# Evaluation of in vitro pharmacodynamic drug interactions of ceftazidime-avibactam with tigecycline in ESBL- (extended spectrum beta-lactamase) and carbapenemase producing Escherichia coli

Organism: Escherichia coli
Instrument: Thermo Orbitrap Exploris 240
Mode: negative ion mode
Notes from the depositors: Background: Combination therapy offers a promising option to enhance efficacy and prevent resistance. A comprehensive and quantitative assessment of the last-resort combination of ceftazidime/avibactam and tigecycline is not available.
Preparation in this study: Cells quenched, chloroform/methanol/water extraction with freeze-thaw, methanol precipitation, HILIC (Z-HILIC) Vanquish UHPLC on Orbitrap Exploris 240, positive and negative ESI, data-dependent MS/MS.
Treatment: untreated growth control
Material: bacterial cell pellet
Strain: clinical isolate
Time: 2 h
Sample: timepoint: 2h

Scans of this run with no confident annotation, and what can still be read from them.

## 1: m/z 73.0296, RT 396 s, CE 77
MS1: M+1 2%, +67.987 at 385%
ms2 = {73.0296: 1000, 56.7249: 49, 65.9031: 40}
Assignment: Ion formula probably C3H5O2-. This scan alone may not settle the call.

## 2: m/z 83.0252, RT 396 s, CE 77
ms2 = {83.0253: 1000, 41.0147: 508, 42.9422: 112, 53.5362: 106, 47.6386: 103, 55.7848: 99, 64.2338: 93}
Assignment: Composition C3H3N2O-; not identified further.

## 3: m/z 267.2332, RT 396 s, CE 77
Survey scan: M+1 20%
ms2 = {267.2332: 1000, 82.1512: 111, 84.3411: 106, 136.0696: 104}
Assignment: Ion formula probably C17H31O2-. This scan alone may not settle the call.

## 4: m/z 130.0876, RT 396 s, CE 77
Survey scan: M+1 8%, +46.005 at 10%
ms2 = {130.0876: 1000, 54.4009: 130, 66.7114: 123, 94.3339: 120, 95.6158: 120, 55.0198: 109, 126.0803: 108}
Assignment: Composition C6H12NO2-; not identified further. This scan alone may not settle the call.

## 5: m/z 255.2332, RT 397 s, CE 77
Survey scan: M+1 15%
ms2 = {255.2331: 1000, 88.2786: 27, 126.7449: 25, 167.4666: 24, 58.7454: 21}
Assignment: Composition C16H31O2-; not identified further. This scan alone may not settle the call.

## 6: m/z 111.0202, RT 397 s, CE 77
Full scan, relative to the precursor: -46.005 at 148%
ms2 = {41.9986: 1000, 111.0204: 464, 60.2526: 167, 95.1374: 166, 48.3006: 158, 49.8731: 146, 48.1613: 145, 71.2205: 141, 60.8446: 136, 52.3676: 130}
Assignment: Composition C4H3N2O2-; not identified further. This scan alone may not settle the call.

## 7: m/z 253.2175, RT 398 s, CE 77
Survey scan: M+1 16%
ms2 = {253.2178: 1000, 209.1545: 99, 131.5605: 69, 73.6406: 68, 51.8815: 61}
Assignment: Composition C16H29O2-; not identified further. This scan alone may not settle the call.

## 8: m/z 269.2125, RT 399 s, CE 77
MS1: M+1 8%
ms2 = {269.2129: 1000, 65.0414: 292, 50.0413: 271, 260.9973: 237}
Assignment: Ion formula probably C16H29O3-. This scan alone may not settle the call.

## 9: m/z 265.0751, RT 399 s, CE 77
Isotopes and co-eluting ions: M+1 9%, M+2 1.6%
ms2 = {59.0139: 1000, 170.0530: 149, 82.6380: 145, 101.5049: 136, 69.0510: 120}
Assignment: Ion formula probably C10H17O6S-.
Fragment ions: 59.0139 = C2H3O2-

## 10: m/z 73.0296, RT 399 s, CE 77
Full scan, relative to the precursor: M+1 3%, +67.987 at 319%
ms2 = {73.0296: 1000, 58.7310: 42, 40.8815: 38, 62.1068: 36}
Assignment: Composition C3H5O2-; not identified further. This scan alone may not settle the call.

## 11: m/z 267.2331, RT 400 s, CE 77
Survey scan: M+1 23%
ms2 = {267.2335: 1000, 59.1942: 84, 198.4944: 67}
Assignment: Ion formula probably C17H31O2-. This scan alone may not settle the call.

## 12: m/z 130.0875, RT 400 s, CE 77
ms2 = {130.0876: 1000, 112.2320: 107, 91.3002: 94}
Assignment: Composition C6H12NO2-; not identified further. This scan alone may not settle the call.

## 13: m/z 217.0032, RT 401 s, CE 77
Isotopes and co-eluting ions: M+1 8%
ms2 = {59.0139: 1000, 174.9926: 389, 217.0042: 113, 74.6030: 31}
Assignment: C4H9O8S-; most likely C3H8O6S as [M+HCOO]-. No structure assigned. This ion alone may not settle the call.
Fragment ions: 59.0139 = C2H3O2- | 174.9926 = C2H7O7S- loss of C2H2O | 217.0042 = precursor

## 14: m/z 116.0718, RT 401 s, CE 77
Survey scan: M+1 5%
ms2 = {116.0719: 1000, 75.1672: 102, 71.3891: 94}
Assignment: Composition C5H10NO2-; not identified further. This scan alone may not settle the call.

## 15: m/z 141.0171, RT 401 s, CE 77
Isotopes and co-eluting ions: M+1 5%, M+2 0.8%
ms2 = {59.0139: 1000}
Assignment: Ion formula probably C4H6NaO4-. This ion alone may not settle the call.
Fragment ions: 59.0139 = C2H3O2- loss of C2H3NaO2

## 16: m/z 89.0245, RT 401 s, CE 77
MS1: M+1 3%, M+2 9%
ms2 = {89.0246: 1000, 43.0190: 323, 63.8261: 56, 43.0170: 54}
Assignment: Composition C3H5O3-; not identified further. Class: Hydroxy acids and derivatives.
Fragment ions: 43.0190 = C2H3O- loss of CH2O2 | 89.0246 = precursor

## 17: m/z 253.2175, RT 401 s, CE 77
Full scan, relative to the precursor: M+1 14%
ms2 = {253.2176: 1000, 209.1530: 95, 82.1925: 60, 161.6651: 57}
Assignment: Composition C16H29O2-; not identified further. This scan alone may not settle the call.

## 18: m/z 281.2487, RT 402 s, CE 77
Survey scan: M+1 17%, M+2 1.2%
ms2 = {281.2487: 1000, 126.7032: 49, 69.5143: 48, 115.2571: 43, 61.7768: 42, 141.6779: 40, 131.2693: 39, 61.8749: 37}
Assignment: Ion formula probably C18H33O2-. This scan alone may not settle the call.

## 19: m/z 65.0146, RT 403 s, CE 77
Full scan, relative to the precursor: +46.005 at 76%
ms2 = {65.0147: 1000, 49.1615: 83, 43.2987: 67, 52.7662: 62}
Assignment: Composition C3HN2-; not identified further. This scan alone may not settle the call.

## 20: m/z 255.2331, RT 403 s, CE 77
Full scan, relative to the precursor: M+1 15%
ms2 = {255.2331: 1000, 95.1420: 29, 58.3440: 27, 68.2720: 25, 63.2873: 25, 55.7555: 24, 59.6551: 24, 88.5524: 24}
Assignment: Composition C16H31O2-; not identified further. This scan alone may not settle the call.

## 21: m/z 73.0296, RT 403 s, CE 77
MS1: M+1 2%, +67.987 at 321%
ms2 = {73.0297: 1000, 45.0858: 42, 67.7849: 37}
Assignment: Ion formula probably C3H5O2-. This scan alone may not settle the call.

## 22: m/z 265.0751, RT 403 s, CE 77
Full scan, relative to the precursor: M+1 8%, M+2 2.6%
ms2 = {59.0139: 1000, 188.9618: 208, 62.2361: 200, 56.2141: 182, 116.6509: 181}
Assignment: C10H17O6S-; most likely C10H18O6S as [M-H]-. No structure assigned. This scan alone may not settle the call.
Fragment ions: 59.0139 = C2H3O2-
